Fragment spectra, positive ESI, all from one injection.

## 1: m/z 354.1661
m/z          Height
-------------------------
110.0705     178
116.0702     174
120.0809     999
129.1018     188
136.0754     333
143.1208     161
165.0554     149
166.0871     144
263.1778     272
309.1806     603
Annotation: By mass alone: 166.0871 C9H12NO2+, 116.0702 C5H10NO2+, 110.0705 C5H8N3+. Possible markers: 110.0705 (histidine immonium). It comes off at 1.2 min.

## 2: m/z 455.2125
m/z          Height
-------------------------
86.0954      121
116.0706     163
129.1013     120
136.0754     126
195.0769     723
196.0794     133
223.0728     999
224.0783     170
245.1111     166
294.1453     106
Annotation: By mass alone: 116.0706 C5H10NO2+, 86.0954 C5H12N+. It comes off at 1.9 min.

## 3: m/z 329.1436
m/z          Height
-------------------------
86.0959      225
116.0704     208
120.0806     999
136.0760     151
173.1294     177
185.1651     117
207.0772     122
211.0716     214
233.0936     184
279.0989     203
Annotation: By mass alone: 136.0760 C8H10NO+, 116.0704 C5H10NO2+, 86.0959 C5H12N+. Possible markers: 136.0760 (tyrosine immonium), 86.0959 (leucine or isoleucine immonium). It comes off at 2.2 min.

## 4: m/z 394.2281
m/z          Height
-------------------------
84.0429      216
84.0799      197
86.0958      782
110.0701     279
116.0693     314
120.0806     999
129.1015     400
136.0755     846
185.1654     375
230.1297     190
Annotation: By mass alone: 86.0958 C5H12N+, 84.0799 C5H10N+. Possible markers: 86.0958 (leucine or isoleucine immonium), 84.0799 (lysine or pipecolate immonium). It comes off at 2.5 min.

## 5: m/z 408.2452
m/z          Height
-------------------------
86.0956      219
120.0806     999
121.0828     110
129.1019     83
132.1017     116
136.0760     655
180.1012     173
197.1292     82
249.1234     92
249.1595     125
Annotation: By mass alone: 86.0956 C5H12N+. Possible markers: 86.0956 (leucine or isoleucine immonium). It comes off at 3.1 min.

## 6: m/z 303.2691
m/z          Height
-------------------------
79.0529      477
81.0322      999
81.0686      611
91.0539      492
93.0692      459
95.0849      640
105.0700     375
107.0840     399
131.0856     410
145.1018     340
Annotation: The ion is C21H35O+. Estimated probability 1.00. It comes off at 6.7 min.
Structure candidates for C21H34O [M+H]+, most likely first: 2-[(8Z,11Z)-heptadeca-8,11-dienyl]furan, CCCCCC=CCC=CCCCCCCCc1ccco1 (0.11); something else (0.89)
Peak formulas, by exact mass: 145.1018: C11H13+; 131.0856: C10H11+; 105.0700: C8H9+; 95.0849: C7H11+; 93.0692: C7H9+; 91.0539: C7H7+

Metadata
Species: Homo sapiens
MS platform: maXis
Material: homogenized human fecal material
Method: positive polarity, maXis Q-TOF
Project: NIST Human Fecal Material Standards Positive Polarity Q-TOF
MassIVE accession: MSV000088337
